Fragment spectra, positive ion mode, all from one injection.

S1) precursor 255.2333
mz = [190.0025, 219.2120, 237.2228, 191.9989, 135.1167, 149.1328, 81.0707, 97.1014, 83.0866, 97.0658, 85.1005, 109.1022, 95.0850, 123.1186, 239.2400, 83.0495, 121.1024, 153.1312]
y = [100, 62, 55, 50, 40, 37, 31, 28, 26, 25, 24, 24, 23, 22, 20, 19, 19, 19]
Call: The ion is C16H31O2+. (p = 1.00). tR 6.7 min.
Fragment ions: 81.0707: C6H9+ | 83.0495: C5H7O+ | 83.0866: C6H11+ | 95.0850: C7H11+ | 97.0658: C6H9O+ | 97.1014: C7H13+ | 109.1022: C8H13+ | 121.1024: C9H13+ | 135.1167: C10H15+ | 219.2120: C16H27+ | 237.2228: C16H29O+

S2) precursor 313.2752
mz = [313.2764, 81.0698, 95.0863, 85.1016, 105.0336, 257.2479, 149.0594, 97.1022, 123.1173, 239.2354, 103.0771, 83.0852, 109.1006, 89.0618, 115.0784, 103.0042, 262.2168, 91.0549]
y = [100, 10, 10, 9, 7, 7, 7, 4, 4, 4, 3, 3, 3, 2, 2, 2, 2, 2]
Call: The ion is C19H37O3+. tR 6.6 min.

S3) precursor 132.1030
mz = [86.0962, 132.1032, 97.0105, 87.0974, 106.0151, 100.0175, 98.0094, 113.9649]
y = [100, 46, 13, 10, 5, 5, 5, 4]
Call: C6H14NO2+; most likely C6H13NO2 as [M+H]+. No structure assigned. Likely class: Carboxylic acids and derivatives. This scan alone may not settle the call. (p = 0.90). tR 6.7 min.
Fragment ions: 86.0962: C5H12N+ | 132.1032: C6H14NO2+ precursor
Candidates for C6H13NO2 [M+H]+, with the chance of each: Leucine, CC(C)CC(N)C(=O)O: 0.47 | Isoleucine, CCC(C)C(N)C(=O)O: 0.06 | other: 0.47

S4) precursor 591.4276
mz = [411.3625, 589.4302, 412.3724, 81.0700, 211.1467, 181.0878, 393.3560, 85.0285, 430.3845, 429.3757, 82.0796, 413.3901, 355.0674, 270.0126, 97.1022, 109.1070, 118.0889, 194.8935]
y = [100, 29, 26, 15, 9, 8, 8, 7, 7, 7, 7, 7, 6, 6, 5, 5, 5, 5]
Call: C35H59O7+; most likely C35H58O7 as [M+H]+. No structure assigned. (p = 0.72). tR 6.8 min.
Fragment ions: 81.0700: C6H9+ | 85.0285: C4H5O2+ | 97.1022: C7H13+ | 411.3625: C29H47O+ | 412.3724: C29H48O+• | 429.3757: C29H49O2+

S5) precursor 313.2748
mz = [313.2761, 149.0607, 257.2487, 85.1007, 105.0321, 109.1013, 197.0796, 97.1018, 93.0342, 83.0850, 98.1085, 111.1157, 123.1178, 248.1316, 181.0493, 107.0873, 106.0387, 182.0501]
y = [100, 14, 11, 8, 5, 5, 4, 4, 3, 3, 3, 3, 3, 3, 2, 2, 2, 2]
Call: The ion is C19H37O3+. tR 6.6 min.

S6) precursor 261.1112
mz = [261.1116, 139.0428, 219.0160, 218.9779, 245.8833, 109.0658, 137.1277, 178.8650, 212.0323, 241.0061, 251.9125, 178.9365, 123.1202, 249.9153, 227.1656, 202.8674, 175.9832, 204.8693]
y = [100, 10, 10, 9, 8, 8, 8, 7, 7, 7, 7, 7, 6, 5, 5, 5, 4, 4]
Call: Ion formula probably C13H18NaO4+. This scan alone may not settle the call. tR 6.7 min.

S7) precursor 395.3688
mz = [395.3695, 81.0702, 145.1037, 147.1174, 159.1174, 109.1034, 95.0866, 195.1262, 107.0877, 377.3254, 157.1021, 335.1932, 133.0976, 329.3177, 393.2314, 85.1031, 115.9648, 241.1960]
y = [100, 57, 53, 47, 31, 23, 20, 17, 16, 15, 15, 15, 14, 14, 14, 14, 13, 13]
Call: The ion is C29H47+. tR 6.6 min.

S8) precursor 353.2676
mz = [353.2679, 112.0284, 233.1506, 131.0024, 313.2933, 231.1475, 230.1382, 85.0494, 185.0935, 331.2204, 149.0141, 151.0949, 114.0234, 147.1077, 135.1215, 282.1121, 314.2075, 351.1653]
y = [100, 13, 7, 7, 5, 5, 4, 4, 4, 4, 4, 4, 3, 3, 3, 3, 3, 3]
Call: The ion is C19H38NaO4+. Another ion of the same compound would help confirm this. tR 6.6 min.

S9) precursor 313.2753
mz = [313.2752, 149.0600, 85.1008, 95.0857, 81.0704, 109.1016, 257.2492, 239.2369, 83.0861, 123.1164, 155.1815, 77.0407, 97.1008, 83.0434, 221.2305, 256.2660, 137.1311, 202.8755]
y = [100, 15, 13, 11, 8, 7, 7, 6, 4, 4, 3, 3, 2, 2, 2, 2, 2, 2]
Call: The ion is C19H37O3+. (p = 1.00). tR 6.6 min.
Fragment ions: 81.0704: C6H9+ | 83.0861: C6H11+ | 85.1008: C6H13+ | 95.0857: C7H11+ | 97.1008: C7H13+ | 109.1016: C8H13+ | 239.2369: C16H31O+ | 257.2492: C16H33O2+ | 313.2752: C19H37O3+ precursor

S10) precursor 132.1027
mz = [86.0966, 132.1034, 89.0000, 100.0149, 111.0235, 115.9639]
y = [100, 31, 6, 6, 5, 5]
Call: C6H14NO2+; most likely C6H13NO2 as [M+H]+. No structure assigned. Likely class: Carboxylic acids and derivatives. This scan alone may not settle the call. (p = 0.93). tR 6.6 min.
Fragment ions: 86.0966: C5H12N+ | 132.1034: C6H14NO2+ precursor
Candidates for C6H13NO2 [M+H]+, with the chance of each: Leucine, CC(C)CC(N)C(=O)O: 0.47 | Isoleucine, CCC(C)C(N)C(=O)O: 0.06 | other: 0.47

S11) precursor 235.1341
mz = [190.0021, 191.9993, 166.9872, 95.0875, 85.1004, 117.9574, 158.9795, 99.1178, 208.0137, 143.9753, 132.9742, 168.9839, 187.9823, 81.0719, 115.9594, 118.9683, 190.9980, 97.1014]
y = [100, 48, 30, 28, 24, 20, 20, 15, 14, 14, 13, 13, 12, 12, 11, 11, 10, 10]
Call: Fragments with one fitting formula: 99.1178 C7H15+, 97.1014 C7H13+. No confident formula. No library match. tR 6.8 min.

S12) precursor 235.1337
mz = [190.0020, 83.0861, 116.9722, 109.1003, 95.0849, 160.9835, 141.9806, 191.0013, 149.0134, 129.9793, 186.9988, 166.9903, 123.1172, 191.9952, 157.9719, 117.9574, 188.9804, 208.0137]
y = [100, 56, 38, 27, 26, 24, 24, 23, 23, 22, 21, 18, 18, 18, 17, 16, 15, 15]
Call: Ion formula probably C14H19O3+. Much of the strong signal is not assigned to this ion. tR 6.7 min.

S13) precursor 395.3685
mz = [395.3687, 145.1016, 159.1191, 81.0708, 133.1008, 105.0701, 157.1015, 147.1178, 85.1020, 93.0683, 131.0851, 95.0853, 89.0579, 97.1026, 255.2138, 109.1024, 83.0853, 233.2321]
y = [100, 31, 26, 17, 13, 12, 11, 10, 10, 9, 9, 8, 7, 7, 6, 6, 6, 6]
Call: Ion formula probably C29H47+. Likely class: Steroids and steroid derivatives. (p = 0.88). tR 6.6 min.
Fragment ions: 81.0708: C6H9+ | 83.0853: C6H11+ | 85.1020: C6H13+ | 95.0853: C7H11+ | 97.1026: C7H13+ | 105.0701: C8H9+ | 109.1024: C8H13+ | 133.1008: C10H13+ | 145.1016: C11H13+ | 147.1178: C11H15+ | 157.1015: C12H13+ | 395.3687: C29H47+ precursor
Candidates, with the chance of each: Ikshusterol, CCC(CCC(C)C1CCC2C3C(O)C=C4CC(O)CCC4(C)C3CCC12C)C(C)C as [M+H-2H2O]+: 0.19 | Stigmast-4-ene-3,6-diol, CCC(CCC(C)C1CCC2C3CC(O)C4=CC(O)CCC4(C)C3CCC12C)C(C)C as [M+H-2H2O]+: 0.04 | CCC(CCC(C)C1CCC2C3C=CC4=CC=CCC4(C)C3CCC12C)C(C)C as [M+H]+: 0.04 | other: 0.73

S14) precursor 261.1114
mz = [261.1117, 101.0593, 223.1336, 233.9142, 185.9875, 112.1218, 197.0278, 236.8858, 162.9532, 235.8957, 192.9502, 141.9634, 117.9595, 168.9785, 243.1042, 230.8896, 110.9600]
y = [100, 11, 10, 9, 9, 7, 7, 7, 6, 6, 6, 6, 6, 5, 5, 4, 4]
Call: Ion formula probably C13H18NaO4+. This scan alone may not settle the call. tR 6.7 min.

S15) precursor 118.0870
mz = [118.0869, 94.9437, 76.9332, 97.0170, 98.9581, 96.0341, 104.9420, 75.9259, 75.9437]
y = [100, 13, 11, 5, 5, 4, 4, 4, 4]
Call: Ion formula probably C5H12NO2+. tR 6.6 min.

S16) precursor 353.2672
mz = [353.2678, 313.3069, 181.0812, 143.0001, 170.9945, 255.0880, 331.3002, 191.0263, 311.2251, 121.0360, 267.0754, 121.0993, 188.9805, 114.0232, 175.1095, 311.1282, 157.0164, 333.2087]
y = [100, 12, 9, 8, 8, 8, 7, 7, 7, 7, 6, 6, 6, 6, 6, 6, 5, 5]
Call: The ion is C19H38NaO4+. Another ion of the same compound would help confirm this. tR 6.7 min.

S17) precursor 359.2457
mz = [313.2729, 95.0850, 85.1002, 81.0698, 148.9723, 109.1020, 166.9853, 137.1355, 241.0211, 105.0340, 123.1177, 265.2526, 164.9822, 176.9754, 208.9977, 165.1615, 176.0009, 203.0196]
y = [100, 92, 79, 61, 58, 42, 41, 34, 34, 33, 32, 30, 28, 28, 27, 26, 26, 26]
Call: Fragments with one fitting formula: 123.1177 C9H15+, 109.1020 C8H13+, 81.0698 C6H9+. No confident formula. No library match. tR 6.8 min.

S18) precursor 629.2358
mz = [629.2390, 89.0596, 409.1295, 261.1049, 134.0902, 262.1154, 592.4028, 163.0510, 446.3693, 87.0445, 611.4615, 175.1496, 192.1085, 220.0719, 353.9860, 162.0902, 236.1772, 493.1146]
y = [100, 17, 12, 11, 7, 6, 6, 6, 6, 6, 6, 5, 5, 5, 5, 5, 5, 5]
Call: Fragments with one fitting formula: 89.0596 C4H9O2+, 87.0445 C4H7O2+. No confident formula. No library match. tR 6.6 min.

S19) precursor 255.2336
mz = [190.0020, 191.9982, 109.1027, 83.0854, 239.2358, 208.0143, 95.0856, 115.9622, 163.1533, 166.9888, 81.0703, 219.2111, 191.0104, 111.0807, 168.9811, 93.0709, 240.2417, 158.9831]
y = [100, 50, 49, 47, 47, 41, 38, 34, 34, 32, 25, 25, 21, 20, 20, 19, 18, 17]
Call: Ion formula probably C16H31O2+. Much of the strong signal is not assigned to this ion. tR 6.7 min.

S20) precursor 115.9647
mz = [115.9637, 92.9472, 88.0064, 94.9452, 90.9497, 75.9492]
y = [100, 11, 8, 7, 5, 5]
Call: Reads as inorganic or metal-containing ion. (p = 0.65). tR 6.8 min.

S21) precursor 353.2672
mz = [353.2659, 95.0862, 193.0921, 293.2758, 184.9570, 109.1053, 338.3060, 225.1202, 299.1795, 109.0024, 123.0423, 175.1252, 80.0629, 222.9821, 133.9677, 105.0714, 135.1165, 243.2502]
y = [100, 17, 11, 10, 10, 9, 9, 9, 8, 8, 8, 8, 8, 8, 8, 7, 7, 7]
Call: The ion is C19H38NaO4+. Another ion of the same compound would help confirm this. tR 6.6 min.

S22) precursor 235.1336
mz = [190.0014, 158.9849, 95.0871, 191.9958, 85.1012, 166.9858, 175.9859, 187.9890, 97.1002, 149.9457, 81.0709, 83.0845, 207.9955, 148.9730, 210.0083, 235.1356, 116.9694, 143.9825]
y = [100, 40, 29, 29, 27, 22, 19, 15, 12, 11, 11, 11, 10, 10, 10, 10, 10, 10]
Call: Ion formula probably C14H19O3+. Much of the strong signal is not assigned to this ion. tR 6.8 min.

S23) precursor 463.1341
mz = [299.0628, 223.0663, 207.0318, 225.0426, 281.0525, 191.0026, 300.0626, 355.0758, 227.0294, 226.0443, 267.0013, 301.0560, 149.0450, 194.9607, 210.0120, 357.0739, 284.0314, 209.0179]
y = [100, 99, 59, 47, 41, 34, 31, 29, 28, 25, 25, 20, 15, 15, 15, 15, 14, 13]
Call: No confident formula. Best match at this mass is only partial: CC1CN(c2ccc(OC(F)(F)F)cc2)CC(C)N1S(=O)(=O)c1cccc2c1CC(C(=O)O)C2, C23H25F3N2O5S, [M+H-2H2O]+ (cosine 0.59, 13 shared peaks). tR 6.6 min.

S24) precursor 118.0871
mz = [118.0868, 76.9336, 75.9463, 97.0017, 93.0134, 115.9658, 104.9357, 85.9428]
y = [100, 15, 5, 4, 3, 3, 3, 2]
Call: Ion formula probably C5H12NO2+. tR 6.7 min.

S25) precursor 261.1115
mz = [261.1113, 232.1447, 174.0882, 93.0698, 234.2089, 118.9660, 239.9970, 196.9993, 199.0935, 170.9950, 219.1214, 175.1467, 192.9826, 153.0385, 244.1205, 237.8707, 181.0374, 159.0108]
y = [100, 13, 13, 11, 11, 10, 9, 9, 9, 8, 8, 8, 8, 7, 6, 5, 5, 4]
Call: Ion formula probably C13H18NaO4+. This scan alone may not settle the call. tR 6.6 min.

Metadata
Sample origin: Homo sapiens
MS platform: maXis
Study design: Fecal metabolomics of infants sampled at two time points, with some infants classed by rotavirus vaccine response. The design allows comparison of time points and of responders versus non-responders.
Extract: ethanol extraction
Recent antibiotic use: Never
Material: stool
Clinical group: rotavirus vaccine non-responder
Study: CMI - UVA Fecal Metabolomics 10.11.2018
Accession: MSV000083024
